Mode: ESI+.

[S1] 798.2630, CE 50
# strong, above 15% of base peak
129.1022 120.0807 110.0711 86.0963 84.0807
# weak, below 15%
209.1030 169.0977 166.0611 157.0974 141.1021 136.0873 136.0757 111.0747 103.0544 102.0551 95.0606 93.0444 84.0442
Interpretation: Fragments with one fitting formula: 141.1021 C7H13N2O+, 136.0757 C8H10NO+, 129.1022 C6H13N2O+, 120.0807 C8H10N+, 110.0711 C5H8N3+, 93.0444 C5H5N2+, 86.0963 C5H12N+, 84.0807 C5H10N+, 84.0442 C4H6NO+. Often a marker: 120.0807 (phenylalanine immonium), 110.0711 (histidine immonium), 86.0963 (leucine or isoleucine immonium); isomers are possible. The spectrum may be mixed. Eluted at 16.7 min.

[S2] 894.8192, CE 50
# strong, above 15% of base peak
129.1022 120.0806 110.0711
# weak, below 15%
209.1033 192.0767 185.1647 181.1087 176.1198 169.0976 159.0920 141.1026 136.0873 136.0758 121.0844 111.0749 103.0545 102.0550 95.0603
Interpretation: Fragments with one fitting formula: 136.0758 C8H10NO+, 129.1022 C6H13N2O+, 120.0806 C8H10N+, 110.0711 C5H8N3+. Often a marker: 120.0806 (phenylalanine immonium), 110.0711 (histidine immonium); isomers are possible. The spectrum may be mixed. Eluted at 16.7 min.

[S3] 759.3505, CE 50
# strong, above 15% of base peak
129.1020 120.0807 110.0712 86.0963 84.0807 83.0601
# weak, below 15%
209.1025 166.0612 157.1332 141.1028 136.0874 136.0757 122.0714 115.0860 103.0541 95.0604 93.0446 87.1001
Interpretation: Fragments with one fitting formula: 136.0757 C8H10NO+, 129.1020 C6H13N2O+, 120.0807 C8H10N+, 110.0712 C5H8N3+, 95.0604 C5H7N2+, 93.0446 C5H5N2+, 86.0963 C5H12N+, 84.0807 C5H10N+, 83.0601 C4H7N2+. Often a marker: 120.0807 (phenylalanine immonium), 110.0712 (histidine immonium), 86.0963 (leucine or isoleucine immonium); isomers are possible. The spectrum may be mixed. Eluted at 16.7 min.

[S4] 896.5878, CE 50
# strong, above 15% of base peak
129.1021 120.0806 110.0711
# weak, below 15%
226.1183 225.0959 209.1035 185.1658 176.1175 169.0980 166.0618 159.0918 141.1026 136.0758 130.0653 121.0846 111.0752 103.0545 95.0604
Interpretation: Fragments with one fitting formula: 136.0758 C8H10NO+, 129.1021 C6H13N2O+, 120.0806 C8H10N+, 110.0711 C5H8N3+, 103.0545 C8H7+. Often a marker: 120.0806 (phenylalanine immonium), 110.0711 (histidine immonium); isomers are possible. Eluted at 16.7 min.

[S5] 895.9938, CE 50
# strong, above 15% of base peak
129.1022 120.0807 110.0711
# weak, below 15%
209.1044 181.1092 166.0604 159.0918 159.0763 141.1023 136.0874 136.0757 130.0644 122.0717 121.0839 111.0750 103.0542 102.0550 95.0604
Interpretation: Fragments with one fitting formula: 141.1023 C7H13N2O+, 136.0757 C8H10NO+, 129.1022 C6H13N2O+, 120.0807 C8H10N+, 110.0711 C5H8N3+, 103.0542 C8H7+. Often a marker: 120.0807 (phenylalanine immonium), 110.0711 (histidine immonium); isomers are possible. The spectrum may be mixed. Eluted at 16.7 min.

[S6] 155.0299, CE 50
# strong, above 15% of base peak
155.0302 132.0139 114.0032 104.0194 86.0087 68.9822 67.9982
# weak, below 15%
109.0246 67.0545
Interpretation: Probably not a sample metabolite as such: magnesium adduct ion, MgC4H7N2O3+. Confidence 0.65. Eluted at 16.7 min.

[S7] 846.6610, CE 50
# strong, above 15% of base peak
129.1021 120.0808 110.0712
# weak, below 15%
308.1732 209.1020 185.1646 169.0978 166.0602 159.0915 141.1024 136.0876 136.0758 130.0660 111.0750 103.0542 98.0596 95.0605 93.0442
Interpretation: Fragments with one fitting formula: 136.0758 C8H10NO+, 129.1021 C6H13N2O+, 120.0808 C8H10N+, 110.0712 C5H8N3+, 95.0605 C5H7N2+, 93.0442 C5H5N2+. Often a marker: 120.0808 (phenylalanine immonium), 110.0712 (histidine immonium); isomers are possible. The spectrum may be mixed. Eluted at 16.7 min.

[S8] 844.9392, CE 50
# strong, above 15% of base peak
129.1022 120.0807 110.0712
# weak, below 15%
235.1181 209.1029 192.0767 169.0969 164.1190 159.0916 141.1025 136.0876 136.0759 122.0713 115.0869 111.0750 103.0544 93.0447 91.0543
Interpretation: Fragments with one fitting formula: 141.1025 C7H13N2O+, 136.0759 C8H10NO+, 129.1022 C6H13N2O+, 120.0807 C8H10N+, 110.0712 C5H8N3+, 93.0447 C5H5N2+. Often a marker: 120.0807 (phenylalanine immonium), 110.0712 (histidine immonium); isomers are possible. The spectrum may be mixed. Eluted at 16.7 min.

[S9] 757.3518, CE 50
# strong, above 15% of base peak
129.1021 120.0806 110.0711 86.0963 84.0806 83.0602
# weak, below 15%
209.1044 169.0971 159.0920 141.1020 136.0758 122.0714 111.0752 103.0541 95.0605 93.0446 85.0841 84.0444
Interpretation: Fragments with one fitting formula: 169.0971 C8H13N2O2+, 141.1020 C7H13N2O+, 136.0758 C8H10NO+, 129.1021 C6H13N2O+, 120.0806 C8H10N+, 110.0711 C5H8N3+, 103.0541 C8H7+, 93.0446 C5H5N2+, 86.0963 C5H12N+, 84.0806 C5H10N+, 84.0444 C4H6NO+, 83.0602 C4H7N2+. Often a marker: 120.0806 (phenylalanine immonium), 110.0711 (histidine immonium), 86.0963 (leucine or isoleucine immonium); isomers are possible. The spectrum may be mixed. Eluted at 16.7 min.

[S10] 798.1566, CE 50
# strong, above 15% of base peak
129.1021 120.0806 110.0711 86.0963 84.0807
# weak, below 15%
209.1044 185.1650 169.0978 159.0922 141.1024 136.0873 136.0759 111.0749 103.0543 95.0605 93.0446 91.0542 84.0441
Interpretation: Fragments with one fitting formula: 141.1024 C7H13N2O+, 136.0759 C8H10NO+, 129.1021 C6H13N2O+, 120.0806 C8H10N+, 110.0711 C5H8N3+, 93.0446 C5H5N2+, 86.0963 C5H12N+, 84.0807 C5H10N+, 84.0441 C4H6NO+. Often a marker: 120.0806 (phenylalanine immonium), 110.0711 (histidine immonium), 86.0963 (leucine or isoleucine immonium); isomers are possible. The spectrum may be mixed. Eluted at 16.7 min.

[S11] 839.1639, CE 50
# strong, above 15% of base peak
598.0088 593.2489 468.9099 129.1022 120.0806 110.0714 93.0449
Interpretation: Tentative composition C25H43N7O17P3S+. What was isolated is the M+1 isotope of that ion. Confidence 0.64. The spectrum may be mixed. Eluted at 16.7 min.

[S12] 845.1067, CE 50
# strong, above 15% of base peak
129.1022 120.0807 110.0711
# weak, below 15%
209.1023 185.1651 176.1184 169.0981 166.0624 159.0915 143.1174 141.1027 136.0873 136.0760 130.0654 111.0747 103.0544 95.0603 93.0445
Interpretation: Fragments with one fitting formula: 136.0760 C8H10NO+, 129.1022 C6H13N2O+, 120.0807 C8H10N+, 110.0711 C5H8N3+, 103.0544 C8H7+, 93.0445 C5H5N2+. Often a marker: 120.0807 (phenylalanine immonium), 110.0711 (histidine immonium); isomers are possible. The spectrum may be mixed. Eluted at 16.7 min.

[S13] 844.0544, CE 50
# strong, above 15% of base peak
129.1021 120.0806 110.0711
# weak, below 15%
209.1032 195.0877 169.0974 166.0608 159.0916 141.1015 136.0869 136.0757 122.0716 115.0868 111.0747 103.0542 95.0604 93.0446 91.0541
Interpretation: Fragments with one fitting formula: 169.0974 C8H13N2O2+, 136.0757 C8H10NO+, 129.1021 C6H13N2O+, 120.0806 C8H10N+, 110.0711 C5H8N3+, 95.0604 C5H7N2+, 93.0446 C5H5N2+. Often a marker: 120.0806 (phenylalanine immonium), 110.0711 (histidine immonium); isomers are possible. The spectrum may be mixed. Eluted at 16.7 min.

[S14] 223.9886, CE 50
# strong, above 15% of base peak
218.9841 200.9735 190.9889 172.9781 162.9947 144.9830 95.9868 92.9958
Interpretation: Likely inorganic or metal-containing ion. Confidence 0.80. Eluted at 16.7 min.

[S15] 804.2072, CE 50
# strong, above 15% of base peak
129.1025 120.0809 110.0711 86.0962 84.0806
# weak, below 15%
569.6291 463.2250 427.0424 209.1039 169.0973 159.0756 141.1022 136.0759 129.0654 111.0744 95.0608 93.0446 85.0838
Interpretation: Fragments with one fitting formula: 169.0973 C8H13N2O2+, 141.1022 C7H13N2O+, 136.0759 C8H10NO+, 129.1025 C6H13N2O+, 129.0654 C5H9N2O2+, 120.0809 C8H10N+, 110.0711 C5H8N3+, 93.0446 C5H5N2+, 86.0962 C5H12N+, 84.0806 C5H10N+. Often a marker: 120.0809 (phenylalanine immonium), 110.0711 (histidine immonium), 86.0962 (leucine or isoleucine immonium); isomers are possible. Eluted at 16.7 min.

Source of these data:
Sample origin: Homo sapiens (uninfected)
Acquired on: Thermo Orbitrap Exploris 240
Material: red blood cells
Treatment: vehicle (DMSO)
Health: uninfected
Time: 12 h
Run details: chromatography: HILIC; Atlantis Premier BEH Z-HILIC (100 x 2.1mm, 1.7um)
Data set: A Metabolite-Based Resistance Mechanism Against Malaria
